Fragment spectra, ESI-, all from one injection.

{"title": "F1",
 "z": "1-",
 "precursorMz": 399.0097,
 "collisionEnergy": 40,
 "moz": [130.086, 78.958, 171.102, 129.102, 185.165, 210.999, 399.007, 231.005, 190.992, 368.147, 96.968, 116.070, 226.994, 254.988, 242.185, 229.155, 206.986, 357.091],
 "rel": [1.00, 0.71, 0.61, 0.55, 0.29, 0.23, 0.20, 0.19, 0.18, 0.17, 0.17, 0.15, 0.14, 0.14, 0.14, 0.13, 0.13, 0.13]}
Ranked ion formulas (unconfirmed): C9H13N4O10P2-, score 0.19. The spectrum may be mixed. Eluted at 5.7 min.

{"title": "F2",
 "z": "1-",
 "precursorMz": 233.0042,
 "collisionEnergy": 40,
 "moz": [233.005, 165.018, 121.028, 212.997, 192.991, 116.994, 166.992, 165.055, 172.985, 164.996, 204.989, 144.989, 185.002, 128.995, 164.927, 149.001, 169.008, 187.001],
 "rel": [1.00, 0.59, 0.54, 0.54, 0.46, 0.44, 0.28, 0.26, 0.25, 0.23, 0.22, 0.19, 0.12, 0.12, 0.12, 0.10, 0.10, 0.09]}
Best ion formula, uncertain: C7H3F6O2-. Another ion of the same compound would help confirm this. The spectrum may be mixed. Eluted at 5.7 min.

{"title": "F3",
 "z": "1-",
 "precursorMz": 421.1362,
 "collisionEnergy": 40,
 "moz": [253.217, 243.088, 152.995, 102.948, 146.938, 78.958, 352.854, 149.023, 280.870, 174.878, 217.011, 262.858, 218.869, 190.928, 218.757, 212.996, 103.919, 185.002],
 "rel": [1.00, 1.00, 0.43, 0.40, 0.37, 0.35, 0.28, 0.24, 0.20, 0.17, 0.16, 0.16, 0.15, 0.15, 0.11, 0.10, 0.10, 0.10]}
The ion is C18H21N4O8-. Another ion of the same compound would help confirm this. Much of the strong signal is not assigned to this ion. The spectrum may be mixed. Eluted at 5.7 min.

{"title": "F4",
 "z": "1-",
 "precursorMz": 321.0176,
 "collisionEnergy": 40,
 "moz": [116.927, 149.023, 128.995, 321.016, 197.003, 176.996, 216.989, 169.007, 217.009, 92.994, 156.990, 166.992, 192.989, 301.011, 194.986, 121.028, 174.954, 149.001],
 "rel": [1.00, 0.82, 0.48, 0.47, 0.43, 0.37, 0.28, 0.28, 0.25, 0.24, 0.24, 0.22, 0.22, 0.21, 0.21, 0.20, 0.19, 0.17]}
Not annotated. The spectrum may be mixed. Eluted at 5.7 min.

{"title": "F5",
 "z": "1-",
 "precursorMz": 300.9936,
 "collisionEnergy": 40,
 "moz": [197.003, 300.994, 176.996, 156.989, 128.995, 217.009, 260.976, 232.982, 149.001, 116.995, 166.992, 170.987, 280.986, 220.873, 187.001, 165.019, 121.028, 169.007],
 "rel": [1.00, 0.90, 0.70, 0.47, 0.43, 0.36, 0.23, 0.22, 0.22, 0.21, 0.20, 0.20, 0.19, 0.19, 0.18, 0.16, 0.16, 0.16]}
Reads as metal adduct ion. The spectrum may be mixed. Eluted at 5.7 min.

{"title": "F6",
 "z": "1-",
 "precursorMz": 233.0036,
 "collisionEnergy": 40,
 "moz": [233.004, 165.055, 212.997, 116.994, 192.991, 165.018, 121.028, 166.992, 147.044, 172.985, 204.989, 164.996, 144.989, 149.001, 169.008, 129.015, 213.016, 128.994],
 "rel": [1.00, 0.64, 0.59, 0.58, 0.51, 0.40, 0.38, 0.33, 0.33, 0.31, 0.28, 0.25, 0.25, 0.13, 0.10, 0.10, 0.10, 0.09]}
Best ion formula, uncertain: C7H3F6O2-. Another ion of the same compound would help confirm this. The spectrum may be mixed. Eluted at 5.7 min.

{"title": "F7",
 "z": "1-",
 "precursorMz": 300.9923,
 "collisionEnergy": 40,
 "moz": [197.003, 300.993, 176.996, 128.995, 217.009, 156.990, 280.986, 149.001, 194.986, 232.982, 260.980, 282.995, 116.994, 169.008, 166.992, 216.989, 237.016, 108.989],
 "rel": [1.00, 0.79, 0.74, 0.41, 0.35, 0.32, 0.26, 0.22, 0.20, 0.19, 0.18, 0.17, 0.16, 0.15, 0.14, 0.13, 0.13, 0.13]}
Reads as metal adduct ion. The spectrum may be mixed. Eluted at 5.7 min.

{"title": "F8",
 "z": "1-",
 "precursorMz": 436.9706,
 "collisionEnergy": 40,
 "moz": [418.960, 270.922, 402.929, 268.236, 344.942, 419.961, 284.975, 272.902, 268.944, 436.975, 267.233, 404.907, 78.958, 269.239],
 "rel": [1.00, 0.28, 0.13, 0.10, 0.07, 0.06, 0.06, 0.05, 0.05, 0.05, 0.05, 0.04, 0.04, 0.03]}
Reads as inorganic or metal-containing ion. The spectrum may be mixed. Eluted at 5.7 min.

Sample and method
Species: Edwardsiella tarda
Mass spectrometer: Agilent 6470A
Preparation in this study: Cells grown in M9 with or without Arg for 5 h, quenched in cold methanol, extracted with methanol, dried, redissolved in 80% methanol; Vanquish UHPLC with C18 column, Orbitrap MS, Compound Discoverer.
Strain: ATCC 15947
Treatment: control (no arginine)
Material: Bacterial cells
Time: 5 h
Medium: M9 minimal medium
Project: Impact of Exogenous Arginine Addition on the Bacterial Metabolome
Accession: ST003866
